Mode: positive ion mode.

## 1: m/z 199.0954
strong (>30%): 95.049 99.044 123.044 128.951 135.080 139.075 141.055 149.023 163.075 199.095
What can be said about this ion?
Mass differences fit 2 H2O to 163.075, C2H4O2 to 139.075, CH2O2 + H2O to 135.080. Retention 52 s.

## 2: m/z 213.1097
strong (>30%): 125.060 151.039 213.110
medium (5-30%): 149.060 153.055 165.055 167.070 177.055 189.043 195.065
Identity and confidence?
Best ion formula, uncertain: C9H18NaO4+. This spectrum alone may not be enough to confirm it. Much of the strong signal is not assigned to this ion. Retention 53 s.

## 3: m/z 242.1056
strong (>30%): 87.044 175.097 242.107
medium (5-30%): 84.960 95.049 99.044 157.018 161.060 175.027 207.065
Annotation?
Tentative formulas, best first: C8H20NO5S+ (52% of fragment height). Retention 48 s.

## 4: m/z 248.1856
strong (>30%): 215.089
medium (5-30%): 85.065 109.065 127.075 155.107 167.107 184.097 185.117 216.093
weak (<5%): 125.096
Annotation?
Likely formula C12H22O4 ([M+NH4]+, ion C12H26NO4+). Retention 48 s.

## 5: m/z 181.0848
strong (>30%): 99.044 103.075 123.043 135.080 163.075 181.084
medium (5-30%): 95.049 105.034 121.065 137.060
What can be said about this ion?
Mass differences fit H2O to 163.075, CH2O2 to 135.080, C2H4O2 to 121.065. Retention 49 s.

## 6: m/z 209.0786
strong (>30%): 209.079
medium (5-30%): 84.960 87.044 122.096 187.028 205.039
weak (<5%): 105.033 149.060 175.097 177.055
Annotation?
Best ion formula, uncertain: C9H14NaO4+. Another ion of the same compound would help confirm this. Retention 48 s.

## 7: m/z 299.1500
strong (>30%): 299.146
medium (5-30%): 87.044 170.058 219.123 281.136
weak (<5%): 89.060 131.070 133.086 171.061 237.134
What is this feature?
Tentative formulas, best first: C15H23O6+ (62% of fragment height). Top candidate: [M+H]+ of C15H22O6. If C15H23O6+: assigned ions: 219.123 C10H19O5+, 133.086 C6H13O3+, 131.070 C6H11O3+, 89.060 C4H9O2+, 87.044 C4H7O2+. Retention 56 s.

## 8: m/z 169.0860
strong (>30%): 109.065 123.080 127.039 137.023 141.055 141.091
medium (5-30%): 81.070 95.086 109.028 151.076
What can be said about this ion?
Likely formula C9H12O3 ([M+H]+, ion C9H13O3+). Retention 50 s.
Annotated peaks: 81.070 C6H9+; 95.086 C7H11+; 109.028 C6H5O2+; 109.065 C7H9O+; 123.080 C8H11O+; 127.039 C6H7O3+; 141.055 C7H9O3+; 141.091 C8H13O2+; 151.076 C9H11O2+
Ranked candidates for C9H12O3 [M+H]+: 0.10 Epoxyoxophorone, CC1(C)CC(=O)C2OC2(C)C1=O; 0.06 8-oxaspiro[4.5]decane-7,9-dione, O=C1CC2(CCCC2)CC(=O)O1; 0.84 other

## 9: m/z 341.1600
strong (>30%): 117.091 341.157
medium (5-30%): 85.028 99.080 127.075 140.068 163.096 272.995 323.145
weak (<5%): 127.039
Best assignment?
Tentative formulas, best first: C17H25O7+ (56% of fragment height). Top candidate: [M+H]+ of C17H24O7. If C17H25O7+: peaks explained: 163.096 C7H15O4+, 127.075 C7H11O2+, 127.039 C6H7O3+, 117.091 C6H13O2+, 99.080 C6H11O+, 85.028 C4H5O2+. Retention 51 s.

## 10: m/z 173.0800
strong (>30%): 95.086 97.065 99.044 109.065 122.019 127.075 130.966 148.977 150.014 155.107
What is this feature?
Best ion formula, uncertain: C8H13O4+. This scan alone may not settle the call. Much of the strong signal is not assigned to this ion. Retention 55 s.

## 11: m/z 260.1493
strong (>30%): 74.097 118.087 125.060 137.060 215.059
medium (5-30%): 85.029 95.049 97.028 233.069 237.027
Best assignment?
Best ion formula, uncertain: C12H22NO5+. Retention 54 s.
Annotated peaks: 85.029 C4H5O2+; 95.049 C6H7O+; 97.028 C5H5O2+; 125.060 C7H9O2+; 137.060 C8H9O2+

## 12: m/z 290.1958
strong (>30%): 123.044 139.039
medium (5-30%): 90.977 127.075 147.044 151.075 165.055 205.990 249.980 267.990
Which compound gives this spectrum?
Best ion formula, uncertain: C14H28NO5+. This scan alone may not settle the call. Retention 48 s.
Annotated peaks: 123.044 C7H7O2+; 127.075 C7H11O2+; 139.039 C7H7O3+; 147.044 C9H7O2+; 151.075 C9H11O2+

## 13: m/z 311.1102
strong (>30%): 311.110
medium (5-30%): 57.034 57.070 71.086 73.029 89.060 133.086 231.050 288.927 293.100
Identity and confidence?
Best ion formula, uncertain: C13H20NaO7+. Another ion of the same compound would help confirm this. Retention 51 s.
Annotated peaks: 57.034 C3H5O+; 57.070 C4H9+; 71.086 C5H11+; 73.029 C3H5O2+; 89.060 C4H9O2+; 133.086 C6H13O3+; 231.050 C9H11O7+; 293.100 C13H18NaO6+; 311.110 C13H20NaO7+ precursor

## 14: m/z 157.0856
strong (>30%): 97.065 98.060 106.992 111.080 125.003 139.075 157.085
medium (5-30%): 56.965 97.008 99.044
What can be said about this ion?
Ion formula C8H13O3+; adduct and structure open. This scan alone may not settle the call. Retention 56 s.
Annotated peaks: 97.065 C6H9O+; 99.044 C5H7O2+; 111.080 C7H11O+; 139.075 C8H11O2+; 157.085 C8H13O3+ precursor

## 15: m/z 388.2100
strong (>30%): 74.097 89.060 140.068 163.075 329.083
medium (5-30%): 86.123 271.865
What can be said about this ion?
Best ion formula, uncertain: C22H30NO5+. Retention 50 s.
Annotated peaks: 74.097 C4H12N+; 163.075 C10H11O2+

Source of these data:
Sample origin: Homo sapiens
Instrument: Q Exactive
Material: arm skin swab
Extract: ethanol-water (9:1)
Method: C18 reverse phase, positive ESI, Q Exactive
Time: day 4
